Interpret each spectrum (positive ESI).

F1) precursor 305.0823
- 305.0828, 1.00 (C10H18NaO9+ (precursor))
- 275.0720, 0.29 (C9H16NaO8+ (loss of CH2O))
- 245.0618, 0.28 (C8H14NaO7+ (loss of C2H4O2))
- 215.0512, 0.16 (C7H12NaO6+ (loss of C3H6O3))
- 103.0385, 0.12 (C4H7O3+)
- 129.9866, 0.11
- 185.0412, 0.03 (C6H10NaO5+)
- 91.8678, 0.02
- 90.9762, 0.02
- 236.9856, 0.02
Assignment: Ion formula probably C10H18NaO9+. It comes off at 7.2 min.

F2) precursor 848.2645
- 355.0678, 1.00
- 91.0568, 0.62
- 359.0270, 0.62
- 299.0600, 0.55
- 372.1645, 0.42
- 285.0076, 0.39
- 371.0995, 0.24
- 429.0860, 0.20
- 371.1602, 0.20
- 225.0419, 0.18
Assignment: Likely siloxane background ion. It comes off at 8.0 min.

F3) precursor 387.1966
- 387.1967, 1.00 (C17H32NaO8+ (precursor))
- 327.1758, 0.52 (C15H28NaO6+ (loss of C2H4O2))
- 357.1863, 0.19 (C16H30NaO7+ (loss of CH2O))
- 185.1523, 0.07 (C11H21O2+)
- 297.1655, 0.07 (C14H26NaO5+ (loss of C3H6O3))
- 83.0851, 0.04 (C6H11+)
- 215.0519, 0.03 (C7H12NaO6+)
- 208.1034, 0.02
- 155.1414, 0.01
- 185.0407, 0.01
Assignment: Ion formula probably C17H32NaO8+. It comes off at 6.5 min.

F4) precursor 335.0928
- 335.0926, 1.00 (C11H20NaO10+ (precursor))
- 275.0723, 0.29 (C9H16NaO8+ (loss of C2H4O2))
- 305.0826, 0.28 (C10H18NaO9+ (loss of CH2O))
- 245.0618, 0.26 (C8H14NaO7+ (loss of C3H6O3))
- 215.0514, 0.15 (C7H12NaO6+)
- 103.0383, 0.15 (C4H7O3+)
- 185.0413, 0.04 (C6H10NaO5+)
- 130.9901, 0.03
- 129.9868, 0.02
- 317.1199, 0.02
Assignment: C11H20NaO10+; most likely C11H20O10 as [M+Na]+. No structure assigned. It comes off at 6.8 min.
Structure candidates for C11H20O10 [M+Na]+, most likely first: CC(=O)OCOCOCOCOCOCOCOC(C)=O (0.17); not listed (0.83)

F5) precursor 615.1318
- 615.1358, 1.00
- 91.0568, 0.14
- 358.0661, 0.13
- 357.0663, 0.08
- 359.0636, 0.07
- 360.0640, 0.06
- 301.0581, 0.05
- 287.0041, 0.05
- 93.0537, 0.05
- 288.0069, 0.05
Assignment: No annotation. It comes off at 6.7 min.

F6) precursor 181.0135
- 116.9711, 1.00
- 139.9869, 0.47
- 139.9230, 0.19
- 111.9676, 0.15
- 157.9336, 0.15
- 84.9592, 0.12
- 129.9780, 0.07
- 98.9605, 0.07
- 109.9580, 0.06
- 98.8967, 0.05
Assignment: Likely inorganic or metal-containing ion. It comes off at 8.1 min.

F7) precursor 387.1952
- 387.1962, 1.00 (C17H32NaO8+ (precursor))
- 327.1753, 0.52 (C15H28NaO6+ (loss of C2H4O2))
- 357.1866, 0.21 (C16H30NaO7+ (loss of CH2O))
- 185.1523, 0.08 (C11H21O2+)
- 297.1649, 0.06 (C14H26NaO5+ (loss of C3H6O3))
- 83.0850, 0.04 (C6H11+)
- 243.0017, 0.03
- 75.9606, 0.03
- 339.0912, 0.03
- 125.1314, 0.03 (C9H17+)
Assignment: Ion formula probably C17H32NaO8+. It comes off at 7.6 min.

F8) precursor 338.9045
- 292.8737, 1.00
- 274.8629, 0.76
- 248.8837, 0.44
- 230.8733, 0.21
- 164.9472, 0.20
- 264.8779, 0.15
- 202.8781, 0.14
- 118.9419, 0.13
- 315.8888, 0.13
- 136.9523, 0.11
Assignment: Likely inorganic or metal-containing ion. It comes off at 8.1 min.

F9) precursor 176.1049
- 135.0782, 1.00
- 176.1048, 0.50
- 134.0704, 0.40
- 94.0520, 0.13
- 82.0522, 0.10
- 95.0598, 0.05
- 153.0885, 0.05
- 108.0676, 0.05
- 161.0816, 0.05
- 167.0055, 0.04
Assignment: Unknown. It comes off at 7.9 min.

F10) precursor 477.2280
- 477.2279, 1.00 (C20H38NaO11+ (precursor))
- 447.2174, 0.28 (C19H36NaO10+ (loss of CH2O))
- 327.1760, 0.27 (C15H28NaO6+)
- 417.2070, 0.19 (C18H34NaO9+ (loss of C2H4O2))
- 387.1966, 0.09 (C17H32NaO8+ (loss of C3H6O3))
- 245.0620, 0.07 (C8H14NaO7+)
- 185.1524, 0.06 (C11H21O2+)
- 357.1888, 0.06 (C18H29O7+)
- 215.0514, 0.05 (C7H12NaO6+)
- 275.0719, 0.04 (C9H16NaO8+)
Assignment: Ion formula probably C20H38NaO11+. It comes off at 7.0 min.

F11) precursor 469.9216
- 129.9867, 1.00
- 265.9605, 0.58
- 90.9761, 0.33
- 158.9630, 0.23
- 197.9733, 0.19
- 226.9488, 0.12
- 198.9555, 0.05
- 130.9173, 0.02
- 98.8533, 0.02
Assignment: Likely inorganic or metal-containing ion. It comes off at 7.6 min.

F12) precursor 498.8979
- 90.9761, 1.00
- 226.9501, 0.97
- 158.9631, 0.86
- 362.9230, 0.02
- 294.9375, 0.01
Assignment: Reads as salt cluster ion (C7H3O10F6Na6+). It comes off at 7.3 min.

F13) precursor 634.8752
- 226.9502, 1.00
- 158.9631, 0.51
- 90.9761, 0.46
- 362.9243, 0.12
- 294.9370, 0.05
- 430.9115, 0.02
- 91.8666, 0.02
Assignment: Likely inorganic or metal-containing ion. It comes off at 6.5 min.

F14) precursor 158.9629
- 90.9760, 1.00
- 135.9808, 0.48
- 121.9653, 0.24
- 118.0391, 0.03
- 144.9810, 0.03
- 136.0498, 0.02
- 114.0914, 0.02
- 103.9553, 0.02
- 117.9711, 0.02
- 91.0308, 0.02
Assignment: Likely inorganic or metal-containing ion. It comes off at 7.4 min.

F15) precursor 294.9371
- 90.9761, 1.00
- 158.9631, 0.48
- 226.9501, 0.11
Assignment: Likely inorganic or metal-containing ion. It comes off at 7.6 min.

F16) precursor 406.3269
- 406.3267, 1.00 (C23H45NNaO3+ (precursor))
- 360.3216, 0.95 (C22H43NNaO+ (loss of CH2O2))
- 135.0020, 0.02
- 275.0352, 0.01
- 188.9728, 0.01
Assignment: C23H45NNaO3+; most likely C23H45NO3 as [M+Na]+. No structure assigned. It comes off at 6.5 min.
Structure candidates for C23H45NO3 [M+Na]+, most likely first: Serinolamide A, CCCCCCCCCCCCCC=CCCC(=O)N(C)C(CO)COC (0.11); 11-(dodecanoylamino)undecanoic acid, CCCCCCCCCCCC(=O)NCCCCCCCCCCC(=O)O (0.03); not listed (0.86)

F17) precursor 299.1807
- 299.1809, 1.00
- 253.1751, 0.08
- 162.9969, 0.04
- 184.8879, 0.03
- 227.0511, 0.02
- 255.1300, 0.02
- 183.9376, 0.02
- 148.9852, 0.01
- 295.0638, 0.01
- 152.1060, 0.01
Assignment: Losses from the precursor: CH2O2 to 253.1751. It comes off at 7.6 min.

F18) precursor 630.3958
- 207.1004, 1.00 (C12H15O3+)
- 263.1625, 0.81 (C16H23O3+)
- 177.1264, 0.78 (C12H17O+)
- 87.0436, 0.36 (C4H7O2+)
- 121.0644, 0.18 (C8H9O+)
- 158.9628, 0.07
- 475.2323, 0.05
- 163.0742, 0.05 (C10H11O2+)
- 519.8061, 0.05
- 358.1504, 0.05
Assignment: Ion formula probably C36H56NO8+. It comes off at 6.9 min.

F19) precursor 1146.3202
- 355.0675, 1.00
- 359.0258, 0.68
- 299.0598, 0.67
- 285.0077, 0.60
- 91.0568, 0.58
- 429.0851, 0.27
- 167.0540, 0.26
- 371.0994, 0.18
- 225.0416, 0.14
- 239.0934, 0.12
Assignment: Likely siloxane background ion. It comes off at 7.5 min.

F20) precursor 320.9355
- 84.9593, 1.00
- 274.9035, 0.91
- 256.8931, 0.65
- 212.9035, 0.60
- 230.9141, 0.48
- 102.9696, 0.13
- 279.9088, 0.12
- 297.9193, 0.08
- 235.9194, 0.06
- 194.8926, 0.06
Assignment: Likely inorganic or metal-containing ion. It comes off at 8.1 min.

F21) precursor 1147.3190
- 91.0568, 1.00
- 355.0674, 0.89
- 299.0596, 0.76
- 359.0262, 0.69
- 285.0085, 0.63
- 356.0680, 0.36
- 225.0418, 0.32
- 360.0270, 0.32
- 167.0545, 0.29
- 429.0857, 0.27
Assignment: Likely siloxane background ion. It comes off at 7.3 min.

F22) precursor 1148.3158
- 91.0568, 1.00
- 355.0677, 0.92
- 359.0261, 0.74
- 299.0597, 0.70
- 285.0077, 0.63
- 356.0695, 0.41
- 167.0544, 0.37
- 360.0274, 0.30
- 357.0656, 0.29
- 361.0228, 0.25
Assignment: Likely siloxane background ion. It comes off at 7.5 min.

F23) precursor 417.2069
- 417.2071, 1.00 (C18H34NaO9+ (precursor))
- 327.1760, 0.37 (C15H28NaO6+ (loss of C3H6O3))
- 387.1966, 0.27 (C17H32NaO8+ (loss of CH2O))
- 357.1866, 0.10 (C16H30NaO7+ (loss of C2H4O2))
- 185.1525, 0.06 (C11H21O2+)
- 215.0518, 0.04 (C7H12NaO6+)
- 297.1650, 0.03 (C14H26NaO5+)
- 245.0620, 0.02 (C8H14NaO7+)
- 83.0853, 0.02 (C6H11+)
- 103.0387, 0.02 (C4H7O3+)
Assignment: C18H34NaO9+; most likely C18H34O9 as [M+Na]+. No structure assigned. Another ion of the same compound would help confirm this. It comes off at 7.0 min.

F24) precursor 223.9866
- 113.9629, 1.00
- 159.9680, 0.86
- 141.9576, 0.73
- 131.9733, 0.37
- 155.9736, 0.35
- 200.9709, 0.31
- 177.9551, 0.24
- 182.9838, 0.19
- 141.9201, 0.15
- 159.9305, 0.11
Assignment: Likely inorganic or metal-containing ion. It comes off at 8.1 min.

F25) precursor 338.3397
- 338.3398, 1.00 (C22H44NO+ (precursor))
- 97.1006, 0.47 (C7H13+)
- 321.3135, 0.43 (C22H41O+ (loss of NH3))
- 83.0851, 0.42 (C6H11+)
- 81.0695, 0.30 (C6H9+)
- 95.0851, 0.29 (C7H11+)
- 303.3025, 0.28 (C22H39+ (loss of H2O + NH3))
- 111.1161, 0.24 (C8H15+)
- 135.1160, 0.21 (C10H15+)
- 149.1316, 0.20 (C11H17+)
Assignment: C22H44NO+; most likely C22H43NO as [M+H]+. No structure assigned. It comes off at 7.1 min.

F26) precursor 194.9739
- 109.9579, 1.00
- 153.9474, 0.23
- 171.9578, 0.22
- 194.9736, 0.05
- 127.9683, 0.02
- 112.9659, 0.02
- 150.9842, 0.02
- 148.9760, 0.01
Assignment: Likely inorganic or metal-containing ion. It comes off at 8.1 min.

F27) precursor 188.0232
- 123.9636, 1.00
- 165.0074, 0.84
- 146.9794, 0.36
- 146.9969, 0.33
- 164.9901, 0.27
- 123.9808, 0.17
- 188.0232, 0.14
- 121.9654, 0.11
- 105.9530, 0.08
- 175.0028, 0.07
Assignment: Reads as iron adduct ion (FeC5H12N2O2+). It comes off at 7.7 min.

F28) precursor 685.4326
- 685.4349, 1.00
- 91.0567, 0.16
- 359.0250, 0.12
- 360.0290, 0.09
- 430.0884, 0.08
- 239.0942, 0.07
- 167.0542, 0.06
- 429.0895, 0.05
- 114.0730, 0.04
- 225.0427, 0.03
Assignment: Ion formula probably C42H63NaO4P+. Another ion of the same compound would help confirm this. It comes off at 7.3 min.

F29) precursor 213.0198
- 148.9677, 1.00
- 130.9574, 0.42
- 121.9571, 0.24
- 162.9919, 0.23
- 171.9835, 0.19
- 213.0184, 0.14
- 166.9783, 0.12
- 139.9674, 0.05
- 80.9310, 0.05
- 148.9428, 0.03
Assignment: Likely inorganic or metal-containing ion. It comes off at 8.1 min.

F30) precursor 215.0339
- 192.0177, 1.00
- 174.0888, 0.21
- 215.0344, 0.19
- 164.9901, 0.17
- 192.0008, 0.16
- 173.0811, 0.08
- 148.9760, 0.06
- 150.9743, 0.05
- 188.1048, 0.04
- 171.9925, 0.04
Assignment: Reads as iron adduct ion (FeC6H13N3O2+). It comes off at 7.8 min.

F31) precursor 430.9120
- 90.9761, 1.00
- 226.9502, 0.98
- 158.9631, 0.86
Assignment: Reads as salt cluster ion (C6H6O12Na7+). It comes off at 8.1 min.

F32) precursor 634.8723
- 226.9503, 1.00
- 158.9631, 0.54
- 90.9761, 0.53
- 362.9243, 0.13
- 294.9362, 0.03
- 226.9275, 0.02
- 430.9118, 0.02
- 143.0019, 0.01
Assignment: Likely inorganic or metal-containing ion. It comes off at 7.0 min.

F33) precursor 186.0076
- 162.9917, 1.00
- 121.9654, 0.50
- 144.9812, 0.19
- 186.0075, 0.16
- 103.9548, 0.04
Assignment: Likely inorganic or metal-containing ion. A better scan would help confirm this. It comes off at 8.0 min.

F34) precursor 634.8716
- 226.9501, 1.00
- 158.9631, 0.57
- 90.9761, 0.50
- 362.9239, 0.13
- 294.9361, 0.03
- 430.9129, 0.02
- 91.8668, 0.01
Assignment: Likely inorganic or metal-containing ion. It comes off at 7.7 min.

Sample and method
Instrument: Q Exactive
This injection: run type: blank
Study: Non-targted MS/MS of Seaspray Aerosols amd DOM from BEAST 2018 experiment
